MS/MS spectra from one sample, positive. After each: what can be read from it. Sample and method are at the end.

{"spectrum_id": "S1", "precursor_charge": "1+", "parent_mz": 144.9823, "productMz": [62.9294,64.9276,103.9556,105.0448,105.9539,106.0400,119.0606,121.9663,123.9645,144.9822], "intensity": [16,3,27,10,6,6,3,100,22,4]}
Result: Likely inorganic or metal-containing ion. Observed at 475 s.

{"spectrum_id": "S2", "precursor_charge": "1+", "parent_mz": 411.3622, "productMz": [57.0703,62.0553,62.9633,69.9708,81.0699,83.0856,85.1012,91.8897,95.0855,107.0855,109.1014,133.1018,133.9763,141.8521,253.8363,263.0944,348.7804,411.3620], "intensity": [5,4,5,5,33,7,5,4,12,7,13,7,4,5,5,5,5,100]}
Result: Ion C29H47O+, likely [M+H]+ of C29H46O; structure open. Observed at 473 s.
Candidates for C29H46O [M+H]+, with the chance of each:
Stigmasta-3,5-dien-7-one, CCC(CCC(C)C1CCC2C3C(=O)C=C4C=CCCC4(C)C3CCC12C)C(C)C, p=26%
CCC(C=CC(C)C1CCC2C3CC(=O)C4=CCCCC4(C)C3CCC12C)C(C)C, p=11%
CCC(C=CC(C)C1CCC2C3CC(=O)C45CC4CCC5(C)C3CCC12C)C(C)C, p=10%
CC(C)C(CC=O)CCC(C)C1CCC2C3=CCC4CCCCC4(C)C3=CCC21C, p=8%
CCC(CCC(C)C1CCC2C3CC(=O)C4=CC=CCC4(C)C3CCC12C)C(C)C, p=4%
not listed, p=41%
Annotated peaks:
57.0703 C4H9+
81.0699 C6H9+
83.0856 C6H11+
85.1012 C6H13+
95.0855 C7H11+
107.0855 C8H11+
109.1014 C8H13+
133.1018 C10H13+
411.3620 C29H47O+ (precursor)

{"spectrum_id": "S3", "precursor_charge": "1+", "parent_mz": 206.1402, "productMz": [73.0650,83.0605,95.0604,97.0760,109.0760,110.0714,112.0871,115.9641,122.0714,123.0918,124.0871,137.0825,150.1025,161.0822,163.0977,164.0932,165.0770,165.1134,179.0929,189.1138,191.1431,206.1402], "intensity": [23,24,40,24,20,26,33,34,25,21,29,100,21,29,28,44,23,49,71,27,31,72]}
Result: Tentative composition C10H16N5+. Observed at 476 s.
Annotated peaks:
83.0605 C4H7N2+
95.0604 C5H7N2+
97.0760 C5H9N2+
109.0760 C6H9N2+ loss of C4H7N3
110.0714 C5H8N3+ loss of C5H8N2
112.0871 C5H10N3+ loss of C5H6N2
122.0714 C6H8N3+ loss of C4H8N2
123.0918 C7H11N2+ loss of C3H5N3
124.0871 C6H10N3+ loss of C4H6N2
137.0825 C6H9N4+ loss of C4H7N
150.1025 C8H12N3+ loss of C2H4N2
161.0822 C8H9N4+ loss of C2H7N
163.0977 C8H11N4+ loss of C2H5N
164.0932 C7H10N5+ loss of C3H6
165.1134 C8H13N4+ loss of C2H3N
189.1138 C10H13N4+ loss of NH3
206.1402 C10H16N5+ (precursor)

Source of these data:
Organism or sample type: Homo sapiens
Instrument: Q Exactive
This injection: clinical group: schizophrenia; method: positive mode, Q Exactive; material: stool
Project: Schizophrenia and aging study
